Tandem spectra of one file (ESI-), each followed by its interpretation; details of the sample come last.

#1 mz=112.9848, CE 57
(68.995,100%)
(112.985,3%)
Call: Likely Trifluoroacetic acid, O=C(O)C(F)(F)F (C2HF3O2, [M-H]-). Likely class: Carboxylic acids and derivatives. A better scan would help confirm this. Estimated probability 0.78. Eluted at 0.3 min.
Structure candidates for C2HF3O2 [M-H]-, most likely first: 78% Trifluoroacetic acid, O=C(O)C(F)(F)F; 22% not listed
Assigned peaks: 68.995 = CF3- (CO2 lost); 112.985 = C2F3O2- (precursor)

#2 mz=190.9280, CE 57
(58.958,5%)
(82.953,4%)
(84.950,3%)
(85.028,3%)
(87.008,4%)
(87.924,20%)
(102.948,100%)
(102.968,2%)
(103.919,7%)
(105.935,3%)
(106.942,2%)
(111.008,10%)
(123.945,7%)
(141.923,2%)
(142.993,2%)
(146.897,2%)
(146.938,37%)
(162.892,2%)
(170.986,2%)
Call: Reads as inorganic or metal-containing ion. Estimated probability 0.80. Eluted at 0.4 min.

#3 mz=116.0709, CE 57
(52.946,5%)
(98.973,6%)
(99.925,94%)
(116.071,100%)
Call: Tentative composition C5H10NO2-. Eluted at 0.4 min.

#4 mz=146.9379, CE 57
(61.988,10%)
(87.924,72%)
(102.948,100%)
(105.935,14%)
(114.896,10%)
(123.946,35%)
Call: Reads as inorganic or metal-containing ion. Estimated probability 0.80. Eluted at 0.4 min.

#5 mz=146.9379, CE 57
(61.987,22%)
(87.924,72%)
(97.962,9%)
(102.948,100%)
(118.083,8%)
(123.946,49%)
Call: Reads as inorganic or metal-containing ion. Estimated probability 0.80. Eluted at 0.4 min.

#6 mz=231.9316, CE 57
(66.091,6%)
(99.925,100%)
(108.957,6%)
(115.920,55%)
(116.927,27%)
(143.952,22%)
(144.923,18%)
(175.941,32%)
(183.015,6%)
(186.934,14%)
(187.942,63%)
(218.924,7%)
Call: Reads as inorganic or metal-containing ion. Estimated probability 0.80. Eluted at 0.4 min.

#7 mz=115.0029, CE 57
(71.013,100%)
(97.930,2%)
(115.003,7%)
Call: The ion is C4H3O4-. A better scan would help confirm this. Estimated probability 0.98. Eluted at 0.4 min.
Assigned peaks: 71.013 = C3H3O2- (CO2 lost); 115.003 = C4H3O4- (precursor)

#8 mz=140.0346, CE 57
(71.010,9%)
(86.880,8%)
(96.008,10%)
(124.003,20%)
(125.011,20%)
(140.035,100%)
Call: Ion C6H6NO3-, likely [M-H]- of C6H7NO3; structure open. Estimated probability 0.72. Eluted at 0.5 min.
Structure candidates for C6H7NO3 [M-H]-, most likely first: 25% 4,5-dihydroxy-1-methylpyridin-2-one, Cn1cc(O)c(O)cc1=O; 5% 3-hydroxy-3-methylpyridine-2,6-dione, CC1(O)C=CC(=O)NC1=O; 70% not listed
Assigned peaks: 96.008 = C4H2NO2- (C2H4O lost); 140.035 = C6H6NO3- (precursor)

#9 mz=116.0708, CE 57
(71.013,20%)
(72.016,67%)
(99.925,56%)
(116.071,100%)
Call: Ion C5H10NO2-, likely [M-H]- of C5H11NO2; structure open. The spectrum may be mixed. Eluted at 0.5 min.

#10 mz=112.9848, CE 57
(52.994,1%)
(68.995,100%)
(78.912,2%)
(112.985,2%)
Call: [M-H]- of C2HF3O2; best candidate, uncertain: Trifluoroacetic acid, O=C(O)C(F)(F)F. Estimated probability 0.60. Eluted at 0.5 min.
Structure candidates for C2HF3O2 [M-H]-, most likely first: 60% Trifluoroacetic acid, O=C(O)C(F)(F)F; 40% not listed
Assigned peaks: 68.995 = CF3- (CO2 lost); 112.985 = C2F3O2- (precursor)

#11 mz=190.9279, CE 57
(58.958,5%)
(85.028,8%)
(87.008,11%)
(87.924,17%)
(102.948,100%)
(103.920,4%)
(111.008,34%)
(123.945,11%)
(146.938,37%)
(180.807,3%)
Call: Reads as inorganic or metal-containing ion. Estimated probability 0.80. Eluted at 0.5 min.

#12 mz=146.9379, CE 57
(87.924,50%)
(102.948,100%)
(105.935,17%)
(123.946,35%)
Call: Likely iron adduct ion: FeC2H3O4-. Estimated probability 0.96. Eluted at 0.5 min.

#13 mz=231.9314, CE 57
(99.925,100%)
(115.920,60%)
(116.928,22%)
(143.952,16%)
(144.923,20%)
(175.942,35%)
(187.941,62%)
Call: Reads as inorganic or metal-containing ion. Estimated probability 0.80. Eluted at 0.5 min.

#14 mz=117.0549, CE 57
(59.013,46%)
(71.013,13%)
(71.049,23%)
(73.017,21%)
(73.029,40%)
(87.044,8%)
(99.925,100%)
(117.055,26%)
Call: The ion is C5H9O3-. Estimated probability 0.99. Eluted at 0.5 min.
Assigned peaks: 59.013 = C2H3O2- (C3H6O lost); 71.013 = C3H3O2- (C2H6O lost); 71.049 = C4H7O- (CH2O2 lost); 73.029 = C3H5O2- (C2H4O lost); 87.044 = C4H7O2- (CH2O lost); 117.055 = C5H9O3- (precursor)

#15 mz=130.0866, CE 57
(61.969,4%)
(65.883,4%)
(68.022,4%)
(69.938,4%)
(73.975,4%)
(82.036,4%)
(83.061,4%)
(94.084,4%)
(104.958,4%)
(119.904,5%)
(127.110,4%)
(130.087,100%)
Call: The ion is C6H12NO2-. May be an in-source fragment. Eluted at 0.6 min.

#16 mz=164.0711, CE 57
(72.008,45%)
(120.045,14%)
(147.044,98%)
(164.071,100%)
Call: [M-H]- of C9H11NO2; probably Phenylalanine, NC(Cc1ccccc1)C(=O)O or a near isomer. Likely class: Carboxylic acids and derivatives. Estimated probability 0.80. Eluted at 0.6 min.
Structure candidates for C9H11NO2 [M-H]-, most likely first: 25% Phenylalanine, NC(Cc1ccccc1)C(=O)O; 75% not listed
Assigned peaks: 72.008 = C2H2NO2- (C7H8 lost); 120.045 = C7H6NO- (C2H4O lost); 147.044 = C9H7O2- (NH3 lost); 164.071 = C9H10NO2- (precursor)

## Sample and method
Instrument: Thermo Q Exactive HF hybrid Orbitrap
This injection: dose: 20 µM; medium: Brain Heart Infusion; material: bacterial growth medium; treatment: Carbinoxaminemaleate; run type: medium control; sample source: bacterial growth media
Project: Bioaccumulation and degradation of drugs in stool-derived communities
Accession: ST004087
